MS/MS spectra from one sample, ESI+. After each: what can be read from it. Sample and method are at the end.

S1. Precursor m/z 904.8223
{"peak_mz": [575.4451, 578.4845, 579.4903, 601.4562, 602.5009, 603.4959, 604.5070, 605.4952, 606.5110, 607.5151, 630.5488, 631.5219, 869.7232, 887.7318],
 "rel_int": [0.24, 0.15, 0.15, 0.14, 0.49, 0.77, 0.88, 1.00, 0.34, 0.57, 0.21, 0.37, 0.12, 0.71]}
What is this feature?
Tentative composition C57H108NO6+. What was isolated is the M+2 isotope of that ion. Eluted at 28.2 min.

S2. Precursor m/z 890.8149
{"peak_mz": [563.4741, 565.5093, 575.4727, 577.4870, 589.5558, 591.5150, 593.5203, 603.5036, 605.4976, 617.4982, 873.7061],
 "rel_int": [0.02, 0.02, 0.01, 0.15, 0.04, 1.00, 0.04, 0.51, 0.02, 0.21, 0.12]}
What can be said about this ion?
Ion formula C56H108NO6+; adduct and structure open. This scan alone may not settle the call. Some main peaks are unassigned, so the spectrum may be mixed. Eluted at 28.2 min.

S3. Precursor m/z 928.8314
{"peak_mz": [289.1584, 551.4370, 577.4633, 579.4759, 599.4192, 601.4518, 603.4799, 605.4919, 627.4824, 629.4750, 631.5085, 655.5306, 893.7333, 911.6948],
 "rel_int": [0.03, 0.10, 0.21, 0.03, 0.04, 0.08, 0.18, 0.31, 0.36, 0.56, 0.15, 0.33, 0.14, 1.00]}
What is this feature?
Tentative composition C59H110NO6+. Some main peaks are unassigned, so the spectrum may be mixed. Eluted at 28.3 min.

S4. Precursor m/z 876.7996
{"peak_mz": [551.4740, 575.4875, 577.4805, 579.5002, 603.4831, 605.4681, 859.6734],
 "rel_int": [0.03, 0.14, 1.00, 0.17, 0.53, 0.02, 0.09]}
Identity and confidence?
Main product ions: 579.5002 C36H67O5+, 577.4805 C36H65O5+. Tentative composition C55H106NO6+. Eluted at 28.3 min.

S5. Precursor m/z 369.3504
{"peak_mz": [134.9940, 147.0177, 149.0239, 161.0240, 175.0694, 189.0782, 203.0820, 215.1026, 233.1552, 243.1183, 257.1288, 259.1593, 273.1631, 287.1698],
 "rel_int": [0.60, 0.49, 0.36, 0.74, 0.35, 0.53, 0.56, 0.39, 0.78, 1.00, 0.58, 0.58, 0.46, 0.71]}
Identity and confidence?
Ion formula C27H45+; adduct and structure open. This scan alone may not settle the call. Some main peaks are unassigned, so the spectrum may be mixed. Eluted at 28.3 min.

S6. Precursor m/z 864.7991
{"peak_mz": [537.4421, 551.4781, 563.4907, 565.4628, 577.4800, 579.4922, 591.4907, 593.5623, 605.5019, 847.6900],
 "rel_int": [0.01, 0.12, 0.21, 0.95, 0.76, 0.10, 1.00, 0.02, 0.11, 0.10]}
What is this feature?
Ion formula C54H106NO6+; adduct and structure open. This scan alone may not settle the call. Some main peaks are unassigned, so the spectrum may be mixed. Eluted at 28.4 min.

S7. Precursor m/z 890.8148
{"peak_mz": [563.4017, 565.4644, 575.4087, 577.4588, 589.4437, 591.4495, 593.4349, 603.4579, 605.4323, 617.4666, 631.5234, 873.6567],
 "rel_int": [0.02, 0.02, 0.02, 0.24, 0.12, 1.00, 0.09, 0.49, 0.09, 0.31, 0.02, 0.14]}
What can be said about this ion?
Tentative composition C56H108NO6+. Some main peaks are unassigned, so the spectrum may be mixed. Eluted at 28.4 min.

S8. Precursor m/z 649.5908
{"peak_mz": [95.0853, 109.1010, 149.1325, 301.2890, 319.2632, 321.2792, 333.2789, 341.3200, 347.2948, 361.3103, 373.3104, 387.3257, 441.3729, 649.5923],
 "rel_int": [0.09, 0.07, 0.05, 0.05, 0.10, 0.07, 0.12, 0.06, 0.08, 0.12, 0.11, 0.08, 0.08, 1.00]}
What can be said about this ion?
Tentative composition C45H77O2+. Estimated probability 0.77. Eluted at 28.4 min.

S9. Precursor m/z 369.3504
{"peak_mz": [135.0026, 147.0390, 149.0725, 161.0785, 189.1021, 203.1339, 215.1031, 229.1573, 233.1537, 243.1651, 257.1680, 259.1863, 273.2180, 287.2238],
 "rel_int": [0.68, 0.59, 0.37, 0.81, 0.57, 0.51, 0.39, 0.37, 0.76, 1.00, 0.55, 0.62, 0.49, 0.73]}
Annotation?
Ion formula C27H45+; adduct and structure open. This scan alone may not settle the call. Some main peaks are unassigned, so the spectrum may be mixed. Eluted at 28.5 min.

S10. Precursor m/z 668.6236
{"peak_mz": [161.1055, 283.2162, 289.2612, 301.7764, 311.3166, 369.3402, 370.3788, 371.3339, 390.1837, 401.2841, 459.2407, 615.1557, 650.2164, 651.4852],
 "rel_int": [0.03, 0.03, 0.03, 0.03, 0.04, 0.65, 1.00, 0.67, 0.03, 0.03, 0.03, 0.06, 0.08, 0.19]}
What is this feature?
Tentative composition C45H80NO2+. What was isolated is the M+2 isotope of that ion. Eluted at 28.5 min.

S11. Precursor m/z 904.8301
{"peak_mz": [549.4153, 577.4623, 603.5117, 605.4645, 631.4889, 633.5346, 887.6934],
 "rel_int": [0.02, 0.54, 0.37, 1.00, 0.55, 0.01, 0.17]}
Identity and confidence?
Ion formula C57H110NO6+; adduct and structure open. This scan alone may not settle the call. Some main peaks are unassigned, so the spectrum may be mixed. Eluted at 28.5 min.

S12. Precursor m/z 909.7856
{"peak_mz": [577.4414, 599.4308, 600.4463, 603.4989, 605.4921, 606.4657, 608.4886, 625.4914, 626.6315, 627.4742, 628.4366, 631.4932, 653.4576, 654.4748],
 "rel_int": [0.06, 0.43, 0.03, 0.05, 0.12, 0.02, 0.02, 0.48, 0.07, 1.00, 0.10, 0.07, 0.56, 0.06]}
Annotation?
Ion formula C57H106NaO6+; adduct and structure open. This scan alone may not settle the call. Some main peaks are unassigned, so the spectrum may be mixed. Eluted at 28.5 min.

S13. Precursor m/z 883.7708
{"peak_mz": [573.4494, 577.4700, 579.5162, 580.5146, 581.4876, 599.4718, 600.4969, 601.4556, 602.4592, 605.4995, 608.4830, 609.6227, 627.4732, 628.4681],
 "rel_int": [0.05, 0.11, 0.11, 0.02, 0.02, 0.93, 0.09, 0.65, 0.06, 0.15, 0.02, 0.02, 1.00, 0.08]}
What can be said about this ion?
Ion formula C55H104NaO6+; adduct and structure open. This scan alone may not settle the call. Some main peaks are unassigned, so the spectrum may be mixed. Eluted at 28.6 min.

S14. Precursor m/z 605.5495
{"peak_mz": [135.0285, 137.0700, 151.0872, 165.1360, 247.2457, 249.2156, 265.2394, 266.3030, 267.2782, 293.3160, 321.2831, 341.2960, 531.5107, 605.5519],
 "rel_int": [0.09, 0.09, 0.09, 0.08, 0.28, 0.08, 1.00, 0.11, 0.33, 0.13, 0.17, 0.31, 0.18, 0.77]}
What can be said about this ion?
Tentative composition C39H73O4+. Some main peaks are unassigned, so the spectrum may be mixed. Eluted at 28.6 min.

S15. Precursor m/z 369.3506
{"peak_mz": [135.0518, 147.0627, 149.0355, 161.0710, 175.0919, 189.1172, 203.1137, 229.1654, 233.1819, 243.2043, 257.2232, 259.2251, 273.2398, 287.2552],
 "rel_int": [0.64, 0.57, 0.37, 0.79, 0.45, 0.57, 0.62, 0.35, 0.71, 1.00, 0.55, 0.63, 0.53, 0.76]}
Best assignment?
Tentative composition C27H45+. This scan alone may not settle the call. Some main peaks are unassigned, so the spectrum may be mixed. Eluted at 28.6 min.

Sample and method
Species: Homo sapiens
MS platform: LTQ Velos ETD
Study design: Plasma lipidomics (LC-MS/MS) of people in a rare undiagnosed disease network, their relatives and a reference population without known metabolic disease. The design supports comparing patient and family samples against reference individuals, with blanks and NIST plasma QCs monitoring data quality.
Sample metadata: material: blood plasma; clinical group: undiagnosed disease network participant (proband or relative); method: LC-MS/MS lipidomics positive mode
Project: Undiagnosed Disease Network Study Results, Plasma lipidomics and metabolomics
